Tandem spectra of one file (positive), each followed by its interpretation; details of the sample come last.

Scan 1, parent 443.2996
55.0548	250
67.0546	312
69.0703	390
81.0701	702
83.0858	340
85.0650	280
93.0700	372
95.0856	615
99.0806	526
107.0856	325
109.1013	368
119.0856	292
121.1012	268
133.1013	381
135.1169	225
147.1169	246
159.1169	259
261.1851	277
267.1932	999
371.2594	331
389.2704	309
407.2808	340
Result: Ion formula probably C24H43O7+. This scan alone may not settle the call. (p = 0.68). RT = 253 s.
Peak formulas, by exact mass: 55.0548 C4H7+; 67.0546 C5H7+; 69.0703 C5H9+; 81.0701 C6H9+; 83.0858 C6H11+; 85.0650 C5H9O+; 93.0700 C7H9+; 95.0856 C7H11+; 99.0806 C6H11O+; 107.0856 C8H11+; 109.1013 C8H13+; 119.0856 C9H11+; 121.1012 C9H13+; 133.1013 C10H13+; 135.1169 C10H15+; 147.1169 C11H15+; 159.1169 C12H15+; 371.2594 C24H35O3+ loss of H8O4; 389.2704 C24H37O4+ loss of 3 H2O; 407.2808 C24H39O5+ loss of 2 H2O

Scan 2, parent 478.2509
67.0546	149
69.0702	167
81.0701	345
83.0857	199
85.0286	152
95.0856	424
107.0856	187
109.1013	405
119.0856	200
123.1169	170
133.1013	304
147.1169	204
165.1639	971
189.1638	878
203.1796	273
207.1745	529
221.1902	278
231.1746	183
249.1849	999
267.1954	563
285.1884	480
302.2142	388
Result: Small ions: 165.1639 C12H21+, 147.1169 C11H15+, 133.1013 C10H13+, 123.1169 C9H15+, 119.0856 C9H11+, 109.1013 C8H13+, 107.0856 C8H11+, 95.0856 C7H11+, 85.0286 C4H5O2+, 83.0857 C6H11+, 81.0701 C6H9+, 69.0702 C5H9+, 67.0546 C5H7+. RT = 253 s

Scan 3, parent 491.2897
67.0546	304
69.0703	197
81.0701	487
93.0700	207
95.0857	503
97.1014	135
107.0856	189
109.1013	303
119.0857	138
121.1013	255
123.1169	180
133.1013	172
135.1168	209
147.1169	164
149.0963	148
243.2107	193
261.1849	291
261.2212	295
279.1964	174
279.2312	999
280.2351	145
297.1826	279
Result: Small ions: 147.1169 C11H15+, 135.1168 C10H15+, 133.1013 C10H13+, 123.1169 C9H15+, 121.1013 C9H13+, 119.0857 C9H11+, 109.1013 C8H13+, 107.0856 C8H11+, 97.1014 C7H13+, 95.0857 C7H11+, 93.0700 C7H9+, 81.0701 C6H9+, 69.0703 C5H9+, 67.0546 C5H7+. Candidate ion formulas, none certain: C30H39N2O4+ (score 0.23, explains 96%). RT = 252 s

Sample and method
Sample origin: Homo sapiens
Acquired on: Q Exactive
Sample metadata: method: C18 positive ESI, Q Exactive; extract: methanol; clinical group: healthy; material: urine
Data set: Amerindians UrbanizationGradient
Tags: feces, urine, skin, urban
Repository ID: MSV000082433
